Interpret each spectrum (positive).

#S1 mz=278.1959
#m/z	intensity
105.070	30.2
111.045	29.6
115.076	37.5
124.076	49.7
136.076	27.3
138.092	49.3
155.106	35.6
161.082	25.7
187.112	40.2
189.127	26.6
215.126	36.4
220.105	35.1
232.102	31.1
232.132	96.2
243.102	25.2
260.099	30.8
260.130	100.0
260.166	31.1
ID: The ion is C13H28NO5+. This scan alone may not settle the call. tR 5.7 min.

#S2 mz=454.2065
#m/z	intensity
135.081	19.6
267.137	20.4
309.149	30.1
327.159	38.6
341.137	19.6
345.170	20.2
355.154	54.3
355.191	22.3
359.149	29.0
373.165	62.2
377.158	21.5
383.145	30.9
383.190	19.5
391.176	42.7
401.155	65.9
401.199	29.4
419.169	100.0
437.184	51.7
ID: Likely formula C22H28O9 ([M+NH4]+, ion C22H32NO9+). tR 5.7 min.
Peak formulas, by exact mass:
135.081: C9H11O+
309.149: C20H21O3+
327.159: C20H23O4+
345.170: C20H25O5+
355.154: C21H23O5+
359.149: C20H23O6+
373.165: C21H25O6+
391.176: C21H27O7+

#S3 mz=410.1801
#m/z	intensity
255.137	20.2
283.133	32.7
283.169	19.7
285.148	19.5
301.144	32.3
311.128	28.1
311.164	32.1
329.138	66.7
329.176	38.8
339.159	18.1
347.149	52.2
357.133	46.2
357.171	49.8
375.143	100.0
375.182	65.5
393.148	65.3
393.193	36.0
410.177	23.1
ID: Likely formula C20H24O8 ([M+NH4]+, ion C20H28NO8+). tR 5.8 min.
Peak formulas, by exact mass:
283.133: C18H19O3+
283.169: C19H23O2+
285.148: C18H21O3+
301.144: C18H21O4+
311.128: C19H19O4+
329.138: C19H21O5+
347.149: C19H23O6+
410.177: C20H28NO8+ precursor

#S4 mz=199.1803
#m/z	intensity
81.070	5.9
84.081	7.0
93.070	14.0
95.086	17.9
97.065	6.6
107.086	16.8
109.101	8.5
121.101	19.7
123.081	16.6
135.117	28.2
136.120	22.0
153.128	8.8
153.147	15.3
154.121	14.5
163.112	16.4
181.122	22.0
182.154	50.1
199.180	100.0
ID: Tentative composition C11H23N2O+. tR 5.8 min.
Peak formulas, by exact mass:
81.070: C6H9+
84.081: C5H10N+
93.070: C7H9+
95.086: C7H11+
97.065: C6H9O+
107.086: C8H11+
109.101: C8H13+
121.101: C9H13+
135.117: C10H15+
153.128: C10H17O+
182.154: C11H20NO+
199.180: C11H23N2O+ precursor

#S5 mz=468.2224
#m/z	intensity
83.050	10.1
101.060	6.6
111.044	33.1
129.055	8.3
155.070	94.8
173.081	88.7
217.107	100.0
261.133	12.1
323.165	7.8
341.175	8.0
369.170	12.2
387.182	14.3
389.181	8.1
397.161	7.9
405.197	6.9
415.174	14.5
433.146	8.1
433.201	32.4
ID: Likely formula C23H30O9 ([M+NH4]+, ion C23H34NO9+). This scan alone may not settle the call. tR 5.9 min.
Peak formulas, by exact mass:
83.050: C5H7O+
101.060: C5H9O2+
111.044: C6H7O2+
129.055: C6H9O3+
155.070: C8H11O3+
173.081: C8H13O4+
217.107: C10H17O5+
261.133: C12H21O6+
323.165: C21H23O3+
341.175: C21H25O4+
369.170: C22H25O5+
387.182: C22H27O6+
389.181: C18H29O9+

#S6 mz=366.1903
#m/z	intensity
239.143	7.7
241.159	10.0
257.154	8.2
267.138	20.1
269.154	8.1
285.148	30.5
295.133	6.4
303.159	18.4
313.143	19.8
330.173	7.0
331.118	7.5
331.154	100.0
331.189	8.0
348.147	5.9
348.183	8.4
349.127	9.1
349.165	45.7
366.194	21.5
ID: Likely formula C19H24O6 ([M+NH4]+, ion C19H28NO6+). tR 5.9 min.
Peak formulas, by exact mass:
239.143: C17H19O+
241.159: C17H21O+
257.154: C17H21O2+
267.138: C18H19O2+
269.154: C18H21O2+
285.148: C18H21O3+
295.133: C19H19O3+
303.159: C18H23O4+
313.143: C19H21O4+
349.165: C19H25O6+
366.194: C19H28NO6+ precursor

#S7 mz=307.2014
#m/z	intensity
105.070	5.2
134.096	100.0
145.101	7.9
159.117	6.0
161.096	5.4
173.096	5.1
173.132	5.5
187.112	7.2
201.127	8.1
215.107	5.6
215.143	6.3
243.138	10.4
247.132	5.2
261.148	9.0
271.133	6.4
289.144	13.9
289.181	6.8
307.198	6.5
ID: Tentative composition C17H27N2O3+. tR 5.9 min.
Peak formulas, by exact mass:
105.070: C8H9+
134.096: C9H12N+
145.101: C11H13+
159.117: C12H15+
161.096: C11H13O+
173.096: C12H13O+
173.132: C13H17+
187.112: C13H15O+
201.127: C14H17O+
215.107: C14H15O2+
215.143: C15H19O+
243.138: C16H19O2+

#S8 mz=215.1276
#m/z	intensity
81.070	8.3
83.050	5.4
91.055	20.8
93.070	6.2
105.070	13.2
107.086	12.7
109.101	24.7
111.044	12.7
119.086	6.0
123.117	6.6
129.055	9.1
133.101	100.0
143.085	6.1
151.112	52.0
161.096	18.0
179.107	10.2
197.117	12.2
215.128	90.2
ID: A weak lead: FA 11:2;O2, C11H18O4, [M+H]+. tR 6.0 min.
Peak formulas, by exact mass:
81.070: C6H9+
83.050: C5H7O+
91.055: C7H7+
93.070: C7H9+
105.070: C8H9+
107.086: C8H11+
109.101: C8H13+
111.044: C6H7O2+
119.086: C9H11+
123.117: C9H15+
129.055: C6H9O3+
133.101: C10H13+
143.085: C11H11+
151.112: C10H15O+
161.096: C11H13O+
179.107: C11H15O2+
197.117: C11H17O3+
215.128: C11H19O4+ precursor

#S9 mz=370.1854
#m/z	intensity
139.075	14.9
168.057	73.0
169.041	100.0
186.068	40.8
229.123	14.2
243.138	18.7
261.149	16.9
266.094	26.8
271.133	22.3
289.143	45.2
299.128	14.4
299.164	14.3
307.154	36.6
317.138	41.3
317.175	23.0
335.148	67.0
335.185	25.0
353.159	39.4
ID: Likely formula C18H24O7 ([M+NH4]+, ion C18H28NO7+). tR 6.0 min.
Peak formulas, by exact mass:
139.075: C8H11O2+
168.057: C12H8O+•
186.068: C12H10O2+•
229.123: C15H17O2+
243.138: C16H19O2+
261.149: C16H21O3+
266.094: C17H14O3+•
271.133: C17H19O3+
289.143: C17H21O4+
299.128: C18H19O4+
307.154: C17H23O5+
317.138: C18H21O5+

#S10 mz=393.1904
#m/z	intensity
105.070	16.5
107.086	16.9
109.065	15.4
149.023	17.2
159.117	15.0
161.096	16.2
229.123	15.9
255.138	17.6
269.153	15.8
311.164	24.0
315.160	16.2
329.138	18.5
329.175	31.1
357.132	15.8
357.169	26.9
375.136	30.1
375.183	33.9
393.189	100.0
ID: Likely formula C21H28O7 ([M+H]+, ion C21H29O7+). tR 6.1 min.
Peak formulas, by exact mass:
105.070: C8H9+
107.086: C8H11+
109.065: C7H9O+
149.023: C8H5O3+
159.117: C12H15+
161.096: C11H13O+
229.123: C15H17O2+
255.138: C17H19O2+
269.153: C18H21O2+
315.160: C19H23O4+
329.138: C19H21O5+
329.175: C20H25O4+
357.169: C21H25O5+
393.189: C21H29O7+ precursor

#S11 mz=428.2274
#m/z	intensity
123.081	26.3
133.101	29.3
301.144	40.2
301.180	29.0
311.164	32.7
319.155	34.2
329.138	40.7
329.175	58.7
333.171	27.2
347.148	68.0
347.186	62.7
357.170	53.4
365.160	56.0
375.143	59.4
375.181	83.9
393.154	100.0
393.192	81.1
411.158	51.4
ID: Likely formula C21H30O8 ([M+NH4]+, ion C21H34NO8+). tR 6.1 min.
Peak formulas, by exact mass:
123.081: C8H11O+
133.101: C10H13+
301.144: C18H21O4+
301.180: C19H25O3+
311.164: C20H23O3+
319.155: C18H23O5+
329.138: C19H21O5+
329.175: C20H25O4+
333.171: C19H25O5+
347.186: C20H27O5+
357.170: C21H25O5+
365.160: C19H25O7+
375.181: C21H27O6+
393.192: C21H29O7+

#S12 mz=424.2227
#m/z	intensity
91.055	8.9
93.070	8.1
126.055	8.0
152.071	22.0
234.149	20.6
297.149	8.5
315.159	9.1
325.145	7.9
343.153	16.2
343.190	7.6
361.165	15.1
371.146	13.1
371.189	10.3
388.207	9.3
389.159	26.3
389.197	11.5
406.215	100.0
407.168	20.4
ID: By mass alone: 152.071 C8H10NO2+, 126.055 C6H8NO2+, 93.070 C7H9+, 91.055 C7H7+. No confident formula. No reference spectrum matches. tR 6.2 min.

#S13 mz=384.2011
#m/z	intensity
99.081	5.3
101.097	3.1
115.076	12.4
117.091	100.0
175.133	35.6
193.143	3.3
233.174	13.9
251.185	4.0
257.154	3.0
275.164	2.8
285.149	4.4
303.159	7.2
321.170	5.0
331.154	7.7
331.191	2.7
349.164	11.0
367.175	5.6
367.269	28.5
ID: Likely formula C19H26O7 ([M+NH4]+, ion C19H30NO7+). tR 6.4 min.
Peak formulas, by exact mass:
99.081: C6H11O+
115.076: C6H11O2+
117.091: C6H13O2+
175.133: C9H19O3+
233.174: C12H25O4+
285.149: C18H21O3+
303.159: C18H23O4+
321.170: C18H25O5+
331.154: C19H23O5+
349.164: C19H25O6+

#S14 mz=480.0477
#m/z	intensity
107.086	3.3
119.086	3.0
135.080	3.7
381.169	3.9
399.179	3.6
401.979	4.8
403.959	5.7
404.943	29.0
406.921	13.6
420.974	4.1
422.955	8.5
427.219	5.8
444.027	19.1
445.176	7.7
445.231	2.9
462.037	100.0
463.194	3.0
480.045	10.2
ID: Precursor loses H2O to 462.037, 2 H2O to 444.027. Ranked ion formulas (unconfirmed): C13H22NO14S2+ (43% of fragment height); C24H15ClNO8+ (39% of fragment height). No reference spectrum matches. tR 6.7 min.

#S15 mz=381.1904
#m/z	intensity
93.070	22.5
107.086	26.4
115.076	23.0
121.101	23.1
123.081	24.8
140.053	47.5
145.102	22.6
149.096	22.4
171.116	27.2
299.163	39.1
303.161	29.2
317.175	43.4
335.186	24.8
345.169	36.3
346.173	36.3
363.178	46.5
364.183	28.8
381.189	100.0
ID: Likely formula C20H28O7 ([M+H]+, ion C20H29O7+). tR 6.7 min.
Peak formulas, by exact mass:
93.070: C7H9+
107.086: C8H11+
115.076: C6H11O2+
121.101: C9H13+
123.081: C8H11O+
145.102: C11H13+
149.096: C10H13O+
171.116: C13H15+
317.175: C19H25O4+
335.186: C19H27O5+
345.169: C20H25O5+
381.189: C20H29O7+ precursor

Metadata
Source given for the study: environmental samples
Mass spectrometer: Q Exactive
Method: C18 reverse phase, Q Exactive
Setting: reef
Depth (m): 10
Extract: solid phase extraction (PPL), methanol elution
Material: seawater dissolved organic matter
Dataset: DOM samples from Aruba 2019
MassIVE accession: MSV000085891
